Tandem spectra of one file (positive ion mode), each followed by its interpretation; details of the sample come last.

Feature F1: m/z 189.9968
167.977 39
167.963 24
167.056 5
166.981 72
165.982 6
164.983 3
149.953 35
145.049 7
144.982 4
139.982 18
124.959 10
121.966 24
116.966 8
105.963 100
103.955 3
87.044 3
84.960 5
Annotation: Reads as inorganic or metal-containing ion. Confidence 0.80. It comes off at 59 s.

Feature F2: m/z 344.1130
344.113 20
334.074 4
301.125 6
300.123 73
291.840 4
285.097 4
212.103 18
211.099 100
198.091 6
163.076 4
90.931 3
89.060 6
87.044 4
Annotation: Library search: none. Formula candidates: C18H18NO6+ (score 0.89, explains 76%). Top candidate: [M+H]+ of C18H17NO6. If C18H18NO6+: fragments: 300.123 C17H18NO4+, 198.091 C13H12NO+, 163.076 C10H11O2+, 89.060 C4H9O2+. Neutral losses: CO2 to 300.123. It comes off at 94 s.

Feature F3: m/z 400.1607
400.161 32 C18H26NO9+ precursor
368.134 23 C17H22NO8+
324.142 5 C16H22NO6+
253.862 5
199.032 6
168.101 9
167.094 100 C9H13NO2+•
166.086 21 C9H12NO2+
164.104 4
129.054 5 C6H9O3+
101.060 11 C5H9O2+
78.878 4
71.086 12 C5H11+
57.070 5 C4H9+
Annotation: Best ion formula, uncertain: C18H26NO9+. Confidence 0.53. It comes off at 119 s.

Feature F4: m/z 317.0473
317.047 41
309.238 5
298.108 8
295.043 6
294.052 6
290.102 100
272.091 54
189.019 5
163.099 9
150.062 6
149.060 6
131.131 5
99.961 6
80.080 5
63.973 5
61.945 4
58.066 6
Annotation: Reads as metal adduct ion. Confidence 0.54. It comes off at 123 s.

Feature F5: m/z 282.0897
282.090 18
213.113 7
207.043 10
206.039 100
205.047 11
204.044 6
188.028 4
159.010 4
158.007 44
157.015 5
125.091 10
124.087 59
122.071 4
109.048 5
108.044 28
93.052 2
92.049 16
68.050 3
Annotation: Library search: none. Formula candidates: C12H16N3O3S+ (score 0.16, explains 84%). By mass alone: 92.049 C6H6N+. It comes off at 124 s.

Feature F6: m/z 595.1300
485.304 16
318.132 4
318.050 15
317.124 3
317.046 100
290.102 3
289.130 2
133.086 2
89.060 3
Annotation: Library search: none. Formula candidates: C26H27O16+ (score 0.67, explains 82%). Top candidate: [M+H]+ of C26H26O16. It comes off at 126 s.

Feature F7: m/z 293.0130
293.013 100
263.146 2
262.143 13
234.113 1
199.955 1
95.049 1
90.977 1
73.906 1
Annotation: Composition C9H10N4NaO2S2+; not identified further. Another ion of the same compound would help confirm this. It comes off at 131 s.

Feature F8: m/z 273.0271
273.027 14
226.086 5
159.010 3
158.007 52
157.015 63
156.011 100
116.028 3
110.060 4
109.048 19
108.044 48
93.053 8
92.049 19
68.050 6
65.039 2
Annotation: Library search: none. No formula scored well. By mass alone: 92.049 C6H6N+, 68.050 C4H6N+. It comes off at 131 s.

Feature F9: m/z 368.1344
368.135 30 C17H22NO8+ precursor
353.161 8
350.123 27 C17H20NO7+
325.145 8
324.144 100 C16H22NO6+
306.133 12 C16H20NO5+
296.058 7
292.118 72 C15H18NO5+
250.108 9 C13H16NO4+
232.097 8 C13H14NO3+
223.115 10
222.112 47 C12H16NO3+
204.102 26 C12H14NO2+
176.107 33 C11H14NO+
154.086 14 C8H12NO2+
140.068 7
136.084 7
90.977 8
Annotation: C17H22NO8+; most likely C17H21NO8 as [M+H]+. No structure assigned. Confidence 0.88. It comes off at 136 s.

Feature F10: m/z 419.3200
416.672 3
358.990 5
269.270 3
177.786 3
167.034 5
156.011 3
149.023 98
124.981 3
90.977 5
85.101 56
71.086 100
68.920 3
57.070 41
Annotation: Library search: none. Formula candidates: C23H47O4S+ (score 0.25, explains 71%). By mass alone: 85.101 C6H13+, 71.086 C5H11+, 57.070 C4H9+. It comes off at 145 s.

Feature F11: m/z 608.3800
468.099 3
445.340 3
409.826 3
179.051 4
177.112 17 C8H17O4+
133.086 36 C6H13O3+
89.060 100 C4H9O2+
87.044 13 C4H7O2+
80.055 3
73.029 13 C3H5O2+
61.889 3
60.046 2
58.045 3
Annotation: Likely HO-PEG13-OH, OCCOCCOCCOCCOCCOCCOCCOCCOCCOCCOCCOCCOCCO (C26H54O14, [M+NH4]+). Class: Organooxygen compounds. Confidence 0.78. It comes off at 156 s.
Possible structures for C26H54O14 [M+NH4]+ (probability): 0.78 HO-PEG13-OH, OCCOCCOCCOCCOCCOCCOCCOCCOCCOCCOCCOCCOCCO; 0.22 other

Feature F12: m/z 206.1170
206.118 100 C12H16NO2+ precursor
191.094 25 C11H13NO2+•
189.164 8
165.128 4
163.940 5
161.096 7 C11H13O+
149.023 18
147.081 29 C10H11O+
141.978 13
133.101 5 C10H13+
121.102 5 C9H13+
119.085 4 C9H11+
116.053 7
113.964 4
89.060 17
73.065 30 C4H9O+
69.034 4 C4H5O+
57.070 6 C4H9+
Annotation: C12H16NO2+; most likely C12H15NO2 as [M+H]+. No structure assigned. Confidence 0.72. It comes off at 166 s.

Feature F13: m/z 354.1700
354.166 14 C21H24NO4+ precursor
322.135 4
308.900 5
308.113 4
249.224 4
230.140 12
91.057 4
58.066 100 C3H8N+
Annotation: Best ion formula, uncertain: C21H24NO4+. Confidence 0.57. It comes off at 167 s.

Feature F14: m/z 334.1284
334.127 68 C17H20NO6+ precursor
306.133 19 C16H20NO5+
291.104 14
273.094 14
260.091 46 C14H14NO4+
249.075 12 C13H13O5+
221.081 7 C12H13O4+
221.045 5 C11H9O5+
202.118 6
195.120 5
176.042 6
175.039 72 C10H7O3+
147.044 22 C9H7O2+
119.049 13 C8H7O+
99.064 5
98.060 100 C5H8NO+
86.060 29 C4H8NO+
70.065 4 C4H8N+
Annotation: C17H20NO6+; most likely C17H19NO6 as [M+H]+. No structure assigned. Confidence 0.86. It comes off at 169 s.

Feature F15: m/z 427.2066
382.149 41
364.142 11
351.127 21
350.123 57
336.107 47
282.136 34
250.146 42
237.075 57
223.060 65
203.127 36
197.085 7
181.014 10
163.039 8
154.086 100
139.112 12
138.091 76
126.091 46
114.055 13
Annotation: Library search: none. No formula scored well. Neutral losses: C2H7N to 382.149. By mass alone: 114.055 C5H8NO2+. It comes off at 170 s.

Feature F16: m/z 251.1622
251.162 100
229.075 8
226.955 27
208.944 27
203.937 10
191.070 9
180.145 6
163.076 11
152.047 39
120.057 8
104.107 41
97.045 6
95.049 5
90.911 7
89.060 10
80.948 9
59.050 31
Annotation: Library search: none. No formula scored well. By mass alone: 104.107 C5H14NO+, 89.060 C4H9O2+, 59.050 C3H7O+. It comes off at 180 s.

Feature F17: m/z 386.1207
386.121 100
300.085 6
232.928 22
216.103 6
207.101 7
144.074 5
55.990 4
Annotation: Best ion formula, uncertain: C18H21NNaO7+. Another ion of the same compound would help confirm this. It comes off at 183 s.

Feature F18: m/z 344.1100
317.085 11
316.117 5 C17H18NO5+
316.081 100 C16H14NO6+
298.106 3
298.071 12 C16H12NO5+
294.113 2
288.086 3
270.076 12 C15H12NO4+
244.060 2
182.997 2
163.075 4
105.034 4
Annotation: C18H18NO6+; most likely C18H17NO6 as [M+H]+. No structure assigned. Confidence 0.76. It comes off at 185 s.

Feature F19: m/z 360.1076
360.107 22 C18H18NO7+ precursor
342.096 9 C18H16NO6+
333.078 30
332.077 100 C16H14NO7+
314.065 62 C16H12NO6+
295.072 34
293.073 53
277.058 8
209.958 7
204.044 8
164.983 13
150.976 7
63.952 5
Annotation: C18H18NO7+; most likely C18H17NO7 as [M+H]+. No structure assigned. A better scan would help confirm this. Confidence 0.73. It comes off at 186 s.

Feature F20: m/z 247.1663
245.103 3
175.075 2
125.090 6
124.087 100 C6H10N3+
Annotation: Best ion formula, uncertain: C12H19N6+. The call may need more than this one scan. Confidence 0.70. It comes off at 188 s.

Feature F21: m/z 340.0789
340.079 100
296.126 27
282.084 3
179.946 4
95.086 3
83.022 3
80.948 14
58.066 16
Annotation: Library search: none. No formula scored well. By mass alone: 95.086 C7H11+, 58.066 C3H8N+. It comes off at 198 s.

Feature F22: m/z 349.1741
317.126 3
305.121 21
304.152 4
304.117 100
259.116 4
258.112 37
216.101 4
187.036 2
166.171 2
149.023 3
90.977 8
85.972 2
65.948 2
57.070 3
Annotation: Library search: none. No formula scored well. Neutral losses: C2H7N to 304.117, C3H9NO2 to 258.112. It comes off at 212 s.

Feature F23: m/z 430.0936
430.094 13 C19H21NNaO7S+ precursor
367.198 8
335.106 8
334.104 100 C18H17NNaO4+
312.123 74
226.951 8
158.963 8
138.852 7
109.050 6 C3H9O4+
98.984 10
90.977 13
52.929 7
Annotation: Best ion formula, uncertain: C19H21NNaO7S+. Confidence 0.61. It comes off at 224 s.

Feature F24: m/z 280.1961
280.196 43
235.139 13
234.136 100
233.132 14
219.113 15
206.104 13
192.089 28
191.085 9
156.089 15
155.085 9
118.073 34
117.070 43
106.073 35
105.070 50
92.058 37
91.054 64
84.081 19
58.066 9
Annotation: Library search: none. No formula scored well. By mass alone: 58.066 C3H8N+. It comes off at 227 s.

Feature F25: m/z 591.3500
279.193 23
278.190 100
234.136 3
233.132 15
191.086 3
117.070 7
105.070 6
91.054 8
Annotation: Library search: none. No formula scored well. By mass alone: 117.070 C9H9+, 105.070 C8H9+, 91.054 C7H7+. It comes off at 227 s.

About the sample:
Acquired on: Q Exactive
Study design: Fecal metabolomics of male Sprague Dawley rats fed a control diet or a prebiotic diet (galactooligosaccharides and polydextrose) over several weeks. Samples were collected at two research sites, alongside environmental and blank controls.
This injection: run type: standard; material: sulfa drug standard mix (sulfamethazine, sulfamethizole, sulfachloropyridazine, amitriptyline, coumarin 314)
Data set: ONR RatStudy
